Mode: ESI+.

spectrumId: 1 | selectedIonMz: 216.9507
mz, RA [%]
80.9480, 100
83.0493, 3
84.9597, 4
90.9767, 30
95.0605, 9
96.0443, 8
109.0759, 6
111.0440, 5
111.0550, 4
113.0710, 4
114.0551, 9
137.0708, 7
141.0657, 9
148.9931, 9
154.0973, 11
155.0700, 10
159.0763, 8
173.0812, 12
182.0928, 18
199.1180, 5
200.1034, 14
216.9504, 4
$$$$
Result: Reads as inorganic or metal-containing ion. Confidence 0.80. Retention time: 36 s.

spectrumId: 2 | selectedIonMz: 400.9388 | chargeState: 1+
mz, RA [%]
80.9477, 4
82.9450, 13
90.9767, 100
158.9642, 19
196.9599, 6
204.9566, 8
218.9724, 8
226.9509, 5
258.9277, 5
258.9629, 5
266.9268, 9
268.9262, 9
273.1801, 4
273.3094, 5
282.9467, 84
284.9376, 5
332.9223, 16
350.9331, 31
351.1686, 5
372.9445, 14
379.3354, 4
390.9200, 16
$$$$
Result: Reads as inorganic or metal-containing ion. Confidence 0.80. Retention time: 35 s.

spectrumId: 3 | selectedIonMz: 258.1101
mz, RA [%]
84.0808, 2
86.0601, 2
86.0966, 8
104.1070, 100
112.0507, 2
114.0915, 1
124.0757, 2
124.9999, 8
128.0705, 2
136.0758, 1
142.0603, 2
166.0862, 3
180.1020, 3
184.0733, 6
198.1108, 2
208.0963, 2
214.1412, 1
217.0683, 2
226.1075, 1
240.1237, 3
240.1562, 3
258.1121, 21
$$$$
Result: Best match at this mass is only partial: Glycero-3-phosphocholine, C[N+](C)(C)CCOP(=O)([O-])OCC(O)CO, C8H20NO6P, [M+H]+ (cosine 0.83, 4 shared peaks). Tentative formulas, best first: C8H21NO6P+ 0.33. Low-mass fragments fit 104.1070 C5H14NO+, 86.0966 C5H12N+. Often a marker: 104.1070 (choline); isomers are possible. Retention time: 39 s.

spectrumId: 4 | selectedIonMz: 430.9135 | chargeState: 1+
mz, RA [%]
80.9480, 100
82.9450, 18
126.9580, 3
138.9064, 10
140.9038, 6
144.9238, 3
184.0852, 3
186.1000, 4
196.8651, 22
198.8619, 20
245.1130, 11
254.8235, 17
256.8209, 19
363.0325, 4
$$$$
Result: Reads as inorganic or metal-containing ion. Confidence 0.80. Retention time: 38 s.

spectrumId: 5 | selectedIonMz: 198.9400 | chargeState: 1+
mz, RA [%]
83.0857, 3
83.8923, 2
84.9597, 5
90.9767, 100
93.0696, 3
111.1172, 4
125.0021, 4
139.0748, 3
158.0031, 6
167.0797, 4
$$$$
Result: Reads as inorganic or metal-containing ion. This scan alone may not settle the call. Confidence 0.78. Retention time: 36 s.

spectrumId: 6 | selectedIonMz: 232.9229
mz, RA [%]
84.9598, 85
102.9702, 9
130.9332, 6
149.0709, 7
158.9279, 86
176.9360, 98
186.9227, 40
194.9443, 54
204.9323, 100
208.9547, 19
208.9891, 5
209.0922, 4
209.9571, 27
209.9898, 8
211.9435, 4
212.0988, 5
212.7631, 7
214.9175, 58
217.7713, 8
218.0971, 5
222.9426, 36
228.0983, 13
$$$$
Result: Reads as inorganic or metal-containing ion. Confidence 0.80. Retention time: 34 s.

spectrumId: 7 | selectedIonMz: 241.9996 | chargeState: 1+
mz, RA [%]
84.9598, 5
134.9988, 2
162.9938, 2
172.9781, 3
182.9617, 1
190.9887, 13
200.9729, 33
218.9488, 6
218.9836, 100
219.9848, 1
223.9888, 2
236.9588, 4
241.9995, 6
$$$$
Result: Reads as inorganic or metal-containing ion. Confidence 0.80. Retention time: 34 s.

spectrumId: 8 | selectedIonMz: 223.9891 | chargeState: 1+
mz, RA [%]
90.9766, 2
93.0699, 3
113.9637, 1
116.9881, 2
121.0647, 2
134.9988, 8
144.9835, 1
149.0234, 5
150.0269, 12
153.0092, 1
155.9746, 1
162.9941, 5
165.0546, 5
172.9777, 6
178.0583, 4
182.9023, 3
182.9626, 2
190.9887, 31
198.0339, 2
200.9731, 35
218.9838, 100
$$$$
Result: Reads as metal adduct ion. Confidence 0.58. Retention time: 35 s.

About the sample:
Source given for the study: Ocean Environmental Samples
MS platform: Q Exactive
Study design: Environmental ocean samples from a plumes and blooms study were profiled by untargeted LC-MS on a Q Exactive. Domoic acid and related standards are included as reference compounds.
Method: Q Exactive LC-MS
Project: 220420 PlumesBlooms EnvMetabOrbi
Accession: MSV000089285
